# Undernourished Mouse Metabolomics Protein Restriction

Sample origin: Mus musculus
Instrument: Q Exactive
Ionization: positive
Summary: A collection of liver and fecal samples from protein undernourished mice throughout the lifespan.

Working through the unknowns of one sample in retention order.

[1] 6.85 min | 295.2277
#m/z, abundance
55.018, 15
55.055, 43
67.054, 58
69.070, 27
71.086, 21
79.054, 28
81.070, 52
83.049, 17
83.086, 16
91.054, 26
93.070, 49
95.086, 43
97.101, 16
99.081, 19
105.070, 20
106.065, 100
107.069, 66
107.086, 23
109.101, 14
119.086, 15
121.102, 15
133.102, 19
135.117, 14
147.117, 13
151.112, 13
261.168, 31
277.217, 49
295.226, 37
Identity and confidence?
Composition C18H31O3+; not identified further. (p = 1.00).
Peak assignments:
- m/z 295.226 C18H31O3+ (precursor)
- m/z 277.217 C18H29O2+ (loss of H2O)
- m/z 151.112 C10H15O+ (loss of C8H16O2)
- m/z 147.117 C11H15+ (loss of C7H16O3)
- m/z 135.117 C10H15+ (loss of C8H16O3)
- m/z 133.102 C10H13+ (loss of C8H18O3)
- m/z 121.102 C9H13+ (loss of C9H18O3)
- m/z 119.086 C9H11+ (loss of C9H20O3)
- m/z 109.101 C8H13+ (loss of C10H18O3)
- m/z 107.086 C8H11+ (loss of C10H20O3)
- m/z 105.070 C8H9+ (loss of C10H22O3)
- m/z 99.081 C6H11O+ (loss of C12H20O2)
- m/z 97.101 C7H13+ (loss of C11H18O3)
- m/z 95.086 C7H11+
- m/z 93.070 C7H9+
- m/z 91.054 C7H7+
- m/z 83.086 C6H11+
- m/z 83.049 C5H7O+
- m/z 81.070 C6H9+
- m/z 79.054 C6H7+
- m/z 71.086 C5H11+
- m/z 69.070 C5H9+
- m/z 67.054 C5H7+
- m/z 55.055 C4H7+
- m/z 55.018 C3H3O+

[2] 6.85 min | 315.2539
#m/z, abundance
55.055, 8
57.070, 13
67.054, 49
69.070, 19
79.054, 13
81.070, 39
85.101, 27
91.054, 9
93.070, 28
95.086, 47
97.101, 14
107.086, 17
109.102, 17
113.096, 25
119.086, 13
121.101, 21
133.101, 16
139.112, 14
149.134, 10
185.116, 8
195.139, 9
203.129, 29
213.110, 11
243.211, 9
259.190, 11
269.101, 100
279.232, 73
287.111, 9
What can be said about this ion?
C18H35O4+; most likely C18H34O4 as [M+H]+. No structure assigned. (p = 0.87).
Peak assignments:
- m/z 279.232 C18H31O2+ (loss of 2 H2O)
- m/z 259.190 C14H27O4+ (loss of C4H8)
- m/z 243.211 C18H27+ (loss of H8O4)
- m/z 203.129 C10H19O4+ (loss of C8H16)
- m/z 149.134 C11H17+ (loss of C7H18O4)
- m/z 139.112 C9H15O+ (loss of C9H20O3)
- m/z 133.101 C10H13+ (loss of C8H22O4)
- m/z 121.101 C9H13+ (loss of C9H22O4)
- m/z 119.086 C9H11+ (loss of C9H24O4)
- m/z 113.096 C7H13O+
- m/z 109.102 C8H13+
- m/z 107.086 C8H11+
- m/z 97.101 C7H13+
- m/z 95.086 C7H11+
- m/z 93.070 C7H9+
- m/z 91.054 C7H7+
- m/z 85.101 C6H13+
- m/z 81.070 C6H9+
- m/z 79.054 C6H7+
- m/z 69.070 C5H9+
- m/z 67.054 C5H7+
- m/z 57.070 C4H9+
- m/z 55.055 C4H7+

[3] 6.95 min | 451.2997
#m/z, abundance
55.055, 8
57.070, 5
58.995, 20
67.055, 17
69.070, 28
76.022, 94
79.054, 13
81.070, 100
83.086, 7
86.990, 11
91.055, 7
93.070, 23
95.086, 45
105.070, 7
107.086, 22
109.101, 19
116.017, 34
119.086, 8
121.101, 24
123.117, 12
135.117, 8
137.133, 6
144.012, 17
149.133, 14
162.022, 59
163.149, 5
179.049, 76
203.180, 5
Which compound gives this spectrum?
Best ion formula, uncertain: C25H43N2O3S+. Class: Carboxylic acids and derivatives. (p = 0.79).
Peak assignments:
- m/z 203.180 C15H23+
- m/z 163.149 C12H19+
- m/z 162.022 C5H8NO3S+
- m/z 149.133 C11H17+
- m/z 144.012 C5H6NO2S+
- m/z 137.133 C10H17+
- m/z 135.117 C10H15+
- m/z 123.117 C9H15+
- m/z 121.101 C9H13+
- m/z 119.086 C9H11+
- m/z 116.017 C4H6NOS+
- m/z 109.101 C8H13+
- m/z 107.086 C8H11+
- m/z 105.070 C8H9+
- m/z 95.086 C7H11+
- m/z 93.070 C7H9+
- m/z 91.055 C7H7+
- m/z 86.990 C3H3OS+
- m/z 83.086 C6H11+
- m/z 81.070 C6H9+
- m/z 79.054 C6H7+
- m/z 76.022 C2H6NS+
- m/z 69.070 C5H9+
- m/z 67.055 C5H7+
- m/z 58.995 C2H3S+
- m/z 57.070 C4H9+
- m/z 55.055 C4H7+

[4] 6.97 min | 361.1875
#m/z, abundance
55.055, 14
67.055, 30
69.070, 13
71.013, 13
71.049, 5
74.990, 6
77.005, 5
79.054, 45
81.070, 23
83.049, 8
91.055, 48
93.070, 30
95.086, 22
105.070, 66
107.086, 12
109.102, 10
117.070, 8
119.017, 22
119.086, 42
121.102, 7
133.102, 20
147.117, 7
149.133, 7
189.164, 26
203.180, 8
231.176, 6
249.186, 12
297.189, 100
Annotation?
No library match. Ranked ion formulas (unconfirmed): C18H33O3S2+, score 0.39. By mass alone: 149.133 C11H17+, 147.117 C11H15+, 133.102 C10H13+, 121.102 C9H13+, 119.086 C9H11+, 117.070 C9H9+, 109.102 C8H13+, 107.086 C8H11+, 105.070 C8H9+, 95.086 C7H11+, 93.070 C7H9+, 91.055 C7H7+, 83.049 C5H7O+, 81.070 C6H9+, 79.054 C6H7+, 71.049 C4H7O+, 71.013 C3H3O2+, 69.070 C5H9+, 67.055 C5H7+, 55.055 C4H7+. Possible markers: 91.055 (benzyl or tropylium).

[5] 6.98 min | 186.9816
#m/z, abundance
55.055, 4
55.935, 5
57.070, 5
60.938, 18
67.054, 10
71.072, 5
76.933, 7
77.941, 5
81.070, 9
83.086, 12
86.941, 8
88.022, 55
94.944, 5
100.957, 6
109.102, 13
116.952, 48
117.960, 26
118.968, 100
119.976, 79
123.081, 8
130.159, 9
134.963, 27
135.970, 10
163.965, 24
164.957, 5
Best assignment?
Reads as inorganic or metal-containing ion. (p = 0.80)

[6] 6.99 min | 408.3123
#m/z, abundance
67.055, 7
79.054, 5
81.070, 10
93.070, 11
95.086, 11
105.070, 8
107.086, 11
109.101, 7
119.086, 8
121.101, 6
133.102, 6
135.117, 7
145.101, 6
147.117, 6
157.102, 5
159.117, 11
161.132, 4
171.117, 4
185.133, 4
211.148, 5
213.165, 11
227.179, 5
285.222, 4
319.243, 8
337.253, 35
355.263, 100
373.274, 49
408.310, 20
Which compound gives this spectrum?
[M+NH4]+ of C24H38O4; a weak lead is 7alpha-hydroxy-3-oxo-5beta-cholan-24-oate, CC(CCC(=O)O)C1CCC2C3C(O)CC4CC(=O)CCC4(C)C3CCC12C or something close to it. Class: Steroids and steroid derivatives. (p = 0.67).
Peak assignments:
- m/z 408.310 C24H42NO4+ (precursor)
- m/z 373.274 C24H37O3+ (loss of H2O + NH3)
- m/z 355.263 C24H35O2+ (loss of 2 H2O + NH3)
- m/z 337.253 C24H33O+ (loss of H9NO3)
- m/z 319.243 C24H31+ (loss of H11NO4)
- m/z 213.165 C16H21+ (loss of C8H21NO4)
- m/z 211.148 C16H19+ (loss of C8H23NO4)
- m/z 185.133 C14H17+
- m/z 171.117 C13H15+
- m/z 161.132 C12H17+
- m/z 159.117 C12H15+
- m/z 157.102 C12H13+
- m/z 147.117 C11H15+
- m/z 145.101 C11H13+
- m/z 135.117 C10H15+
- m/z 133.102 C10H13+
- m/z 121.101 C9H13+
- m/z 119.086 C9H11+
- m/z 109.101 C8H13+
- m/z 107.086 C8H11+
- m/z 105.070 C8H9+
- m/z 95.086 C7H11+
- m/z 93.070 C7H9+
- m/z 81.070 C6H9+
- m/z 79.054 C6H7+
- m/z 67.055 C5H7+
Candidates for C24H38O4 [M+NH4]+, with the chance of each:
- Apocholic acid, CC(CCC(=O)O)C1CCC2=C3CCC4CC(O)CCC4(C)C3CC(O)C21C 0.30
- 7alpha-hydroxy-3-oxo-5beta-cholan-24-oate, CC(CCC(=O)O)C1CCC2C3C(O)CC4CC(=O)CCC4(C)C3CCC12C 0.12
- not listed 0.58

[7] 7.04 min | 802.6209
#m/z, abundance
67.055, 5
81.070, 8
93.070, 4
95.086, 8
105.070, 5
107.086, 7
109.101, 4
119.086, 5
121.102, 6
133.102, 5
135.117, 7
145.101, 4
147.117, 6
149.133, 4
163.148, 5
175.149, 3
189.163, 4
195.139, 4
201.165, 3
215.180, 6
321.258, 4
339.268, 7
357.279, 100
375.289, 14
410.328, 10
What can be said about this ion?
Best ion formula, uncertain: C48H84NO8+. This ion alone may not settle the call. (p = 0.52).
Peak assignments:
- m/z 410.328 C24H44NO4+
- m/z 375.289 C24H39O3+
- m/z 357.279 C24H37O2+
- m/z 339.268 C24H35O+
- m/z 215.180 C16H23+
- m/z 163.148 C12H19+
- m/z 147.117 C11H15+
- m/z 135.117 C10H15+
- m/z 133.102 C10H13+
- m/z 121.102 C9H13+
- m/z 119.086 C9H11+
- m/z 109.101 C8H13+
- m/z 107.086 C8H11+
- m/z 105.070 C8H9+
- m/z 95.086 C7H11+
- m/z 93.070 C7H9+
- m/z 81.070 C6H9+
- m/z 67.055 C5H7+

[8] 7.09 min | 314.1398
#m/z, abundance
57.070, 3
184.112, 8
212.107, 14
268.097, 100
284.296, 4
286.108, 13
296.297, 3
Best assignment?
[M+H]+ of C18H19NO4; best candidate, uncertain: Coumarin 314, CCOC(=O)c1cc2cc3c4c(c2oc1=O)CCCN4CCC3. Class: Coumarins and derivatives. (p = 0.52).
Peak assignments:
- m/z 286.108 C16H16NO4+ (loss of C2H4)
- m/z 268.097 C16H14NO3+ (loss of C2H6O)
- m/z 212.107 C14H14NO+ (loss of C4H6O3)
- m/z 184.112 C13H14N+ (loss of C5H6O4)
Candidates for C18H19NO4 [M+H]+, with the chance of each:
- Coumarin 314, CCOC(=O)c1cc2cc3c4c(c2oc1=O)CCCN4CCC3 0.52
- not listed 0.48

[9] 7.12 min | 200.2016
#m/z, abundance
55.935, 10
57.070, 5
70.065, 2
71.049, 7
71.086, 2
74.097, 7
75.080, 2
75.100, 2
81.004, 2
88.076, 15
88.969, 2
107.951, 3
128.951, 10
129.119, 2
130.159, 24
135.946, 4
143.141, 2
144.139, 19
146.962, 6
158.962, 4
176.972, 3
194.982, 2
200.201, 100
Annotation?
[M+H]+ of C12H25NO; best candidate, uncertain: N,N-dibutylbutanamide, CCCCN(CCCC)C(=O)CCC. (p = 0.63).
Peak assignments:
- m/z 200.201 C12H26NO+ (precursor)
- m/z 144.139 C8H18NO+ (loss of C4H8)
- m/z 130.159 C8H20N+ (loss of C4H6O)
- m/z 88.076 C4H10NO+ (loss of C8H16)
- m/z 75.080 C4H11O+ (loss of C8H15N)
- m/z 74.097 C4H12N+ (loss of C8H14O)
- m/z 71.086 C5H11+ (loss of C7H15NO)
- m/z 71.049 C4H7O+ (loss of C8H19N)
- m/z 70.065 C4H8N+ (loss of C8H18O)
- m/z 57.070 C4H9+ (loss of C8H17NO)
Candidates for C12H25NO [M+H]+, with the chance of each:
- N,N-dibutylbutanamide, CCCCN(CCCC)C(=O)CCC 0.63
- not listed 0.37

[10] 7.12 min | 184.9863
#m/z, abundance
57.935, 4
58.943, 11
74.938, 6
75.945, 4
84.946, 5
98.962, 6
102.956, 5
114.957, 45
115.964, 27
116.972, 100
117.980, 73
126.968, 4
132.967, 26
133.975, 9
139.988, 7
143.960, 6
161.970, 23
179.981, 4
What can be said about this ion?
Reads as inorganic or metal-containing ion. (p = 0.80)

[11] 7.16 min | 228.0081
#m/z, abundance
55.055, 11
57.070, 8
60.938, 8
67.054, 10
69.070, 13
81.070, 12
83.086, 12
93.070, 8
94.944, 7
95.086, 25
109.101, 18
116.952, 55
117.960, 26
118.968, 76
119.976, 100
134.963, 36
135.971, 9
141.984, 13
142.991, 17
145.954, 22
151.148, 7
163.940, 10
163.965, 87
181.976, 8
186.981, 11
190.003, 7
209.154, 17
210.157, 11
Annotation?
Reads as inorganic or metal-containing ion. (p = 0.80)

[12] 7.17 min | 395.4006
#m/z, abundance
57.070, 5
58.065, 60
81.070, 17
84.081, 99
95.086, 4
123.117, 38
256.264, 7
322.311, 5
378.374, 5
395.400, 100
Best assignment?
Likely N-(2,2,6,6-tetramethylpiperidin-4-yl)hexadecanamide, CCCCCCCCCCCCCCCC(=O)NC1CC(C)(C)NC(C)(C)C1 or a close isomer (C25H50N2O, [M+H]+). Class: Fatty Acyls. (p = 0.71).
Peak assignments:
- m/z 395.400 C25H51N2O+ (precursor)
- m/z 378.374 C25H48NO+ (loss of NH3)
- m/z 322.311 C21H40NO+ (loss of C4H11N)
- m/z 256.264 C16H34NO+ (loss of C9H17N)
- m/z 123.117 C9H15+
- m/z 84.081 C5H10N+
- m/z 81.070 C6H9+
- m/z 58.065 C3H8N+
- m/z 57.070 C4H9+
Candidates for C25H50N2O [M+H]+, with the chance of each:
- N-(2,2,6,6-tetramethylpiperidin-4-yl)hexadecanamide, CCCCCCCCCCCCCCCC(=O)NC1CC(C)(C)NC(C)(C)C1 0.71
- not listed 0.29

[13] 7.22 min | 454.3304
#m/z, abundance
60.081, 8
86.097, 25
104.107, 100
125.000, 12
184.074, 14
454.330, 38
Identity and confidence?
Probably LPC O-14:0, C22H48NO6P, as [M+H]+. (p = 0.81).
Peak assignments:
- m/z 454.330 C22H49NO6P+ (precursor)
- m/z 184.074 C5H15NO4P+
- m/z 125.000 C2H6O4P+
- m/z 104.107 C5H14NO+
- m/z 86.097 C5H12N+
- m/z 60.081 C3H10N+

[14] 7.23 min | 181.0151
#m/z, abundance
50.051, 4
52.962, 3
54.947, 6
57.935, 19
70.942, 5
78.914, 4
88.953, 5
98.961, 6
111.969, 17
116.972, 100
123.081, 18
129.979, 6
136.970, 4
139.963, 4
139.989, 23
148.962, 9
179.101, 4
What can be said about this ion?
Reads as inorganic or metal-containing ion. (p = 0.80)

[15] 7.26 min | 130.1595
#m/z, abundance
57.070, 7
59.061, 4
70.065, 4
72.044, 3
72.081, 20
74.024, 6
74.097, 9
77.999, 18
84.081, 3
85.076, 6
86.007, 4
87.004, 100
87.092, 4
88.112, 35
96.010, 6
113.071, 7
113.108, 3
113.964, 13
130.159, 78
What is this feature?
Composition C8H20N+; not identified further.

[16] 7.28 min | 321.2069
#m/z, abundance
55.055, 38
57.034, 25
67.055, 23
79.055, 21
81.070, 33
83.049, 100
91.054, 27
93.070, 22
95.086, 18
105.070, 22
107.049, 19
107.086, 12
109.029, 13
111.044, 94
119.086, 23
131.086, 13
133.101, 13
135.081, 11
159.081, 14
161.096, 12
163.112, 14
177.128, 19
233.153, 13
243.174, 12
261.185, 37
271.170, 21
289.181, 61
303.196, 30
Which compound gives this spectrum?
A weak lead: FA 18:5;O2 methyl ester, C19H28O4, [M+H]+. (p = 0.55).
Peak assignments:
- m/z 303.196 C19H27O3+ (loss of H2O)
- m/z 289.181 C18H25O3+ (loss of CH4O)
- m/z 271.170 C18H23O2+ (loss of CH6O2)
- m/z 261.185 C17H25O2+ (loss of C2H4O2)
- m/z 233.153 C15H21O2+ (loss of C4H8O2)
- m/z 177.128 C12H17O+ (loss of C7H12O3)
- m/z 163.112 C11H15O+ (loss of C8H14O3)
- m/z 161.096 C11H13O+ (loss of C8H16O3)
- m/z 159.081 C11H11O+ (loss of C8H18O3)
- m/z 135.081 C9H11O+ (loss of C10H18O3)
- m/z 133.101 C10H13+ (loss of C9H16O4)
- m/z 131.086 C10H11+ (loss of C9H18O4)
- m/z 119.086 C9H11+
- m/z 111.044 C6H7O2+
- m/z 109.029 C6H5O2+
- m/z 107.086 C8H11+
- m/z 107.049 C7H7O+
- m/z 105.070 C8H9+
- m/z 95.086 C7H11+
- m/z 93.070 C7H9+
- m/z 91.054 C7H7+
- m/z 83.049 C5H7O+
- m/z 81.070 C6H9+
- m/z 79.055 C6H7+
- m/z 67.055 C5H7+
- m/z 57.034 C3H5O+
- m/z 55.055 C4H7+

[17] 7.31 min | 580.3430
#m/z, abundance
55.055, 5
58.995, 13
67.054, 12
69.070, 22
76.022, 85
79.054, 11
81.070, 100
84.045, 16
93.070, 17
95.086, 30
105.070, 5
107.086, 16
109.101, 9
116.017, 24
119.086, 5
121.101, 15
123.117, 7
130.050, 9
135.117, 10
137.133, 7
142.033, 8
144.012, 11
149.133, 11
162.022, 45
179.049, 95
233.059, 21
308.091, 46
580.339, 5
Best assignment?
Best ion formula, uncertain: C30H50N3O6S+. Class: Carboxylic acids and derivatives. (p = 0.89).
Peak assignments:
- m/z 580.339 C30H50N3O6S+ (precursor)
- m/z 162.022 C5H8NO3S+
- m/z 149.133 C11H17+
- m/z 144.012 C5H6NO2S+
- m/z 142.033 C6H8NOS+
- m/z 137.133 C10H17+
- m/z 135.117 C10H15+
- m/z 130.050 C5H8NO3+
- m/z 123.117 C9H15+
- m/z 121.101 C9H13+
- m/z 119.086 C9H11+
- m/z 116.017 C4H6NOS+
- m/z 109.101 C8H13+
- m/z 107.086 C8H11+
- m/z 105.070 C8H9+
- m/z 95.086 C7H11+
- m/z 93.070 C7H9+
- m/z 84.045 C4H6NO+
- m/z 81.070 C6H9+
- m/z 79.054 C6H7+
- m/z 76.022 C2H6NS+
- m/z 69.070 C5H9+
- m/z 67.054 C5H7+
- m/z 58.995 C2H3S+
- m/z 55.055 C4H7+

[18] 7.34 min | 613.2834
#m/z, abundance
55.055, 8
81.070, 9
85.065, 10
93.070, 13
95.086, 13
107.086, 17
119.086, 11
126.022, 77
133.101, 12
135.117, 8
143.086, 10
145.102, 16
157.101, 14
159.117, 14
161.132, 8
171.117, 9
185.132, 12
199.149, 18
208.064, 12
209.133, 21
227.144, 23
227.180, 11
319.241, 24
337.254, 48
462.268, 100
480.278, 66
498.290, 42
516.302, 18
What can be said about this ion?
Composition C26H49N2O10S2+; not identified further. Class: Steroids and steroid derivatives. (p = 0.97).
Peak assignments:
- m/z 516.302 C26H46NO7S+ (loss of H3NO3S)
- m/z 319.241 C16H35N2O2S+
- m/z 227.180 C17H23+
- m/z 227.144 C16H19O+
- m/z 209.133 C16H17+
- m/z 208.064 C7H14NO4S+
- m/z 199.149 C15H19+
- m/z 185.132 C14H17+
- m/z 171.117 C13H15+
- m/z 161.132 C12H17+
- m/z 159.117 C12H15+
- m/z 157.101 C12H13+
- m/z 145.102 C11H13+
- m/z 143.086 C11H11+
- m/z 135.117 C10H15+
- m/z 133.101 C10H13+
- m/z 126.022 C2H8NO3S+
- m/z 119.086 C9H11+
- m/z 107.086 C8H11+
- m/z 95.086 C7H11+
- m/z 93.070 C7H9+
- m/z 85.065 C5H9O+
- m/z 81.070 C6H9+
- m/z 55.055 C4H7+

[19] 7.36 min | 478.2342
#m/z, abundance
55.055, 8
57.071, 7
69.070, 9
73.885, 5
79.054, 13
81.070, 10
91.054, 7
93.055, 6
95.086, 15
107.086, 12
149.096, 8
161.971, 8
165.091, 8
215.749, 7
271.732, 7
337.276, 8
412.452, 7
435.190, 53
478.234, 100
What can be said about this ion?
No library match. Ranked ion formulas (unconfirmed): C23H38NNaO6P+, score 0.13; C18H42NO9P2+, score 0.12. By mass alone: 149.096 C10H13O+, 107.086 C8H11+, 95.086 C7H11+, 93.055 C3H9O3+, 91.054 C7H7+, 81.070 C6H9+, 79.054 C6H7+, 69.070 C5H9+, 57.071 C4H9+, 55.055 C4H7+.
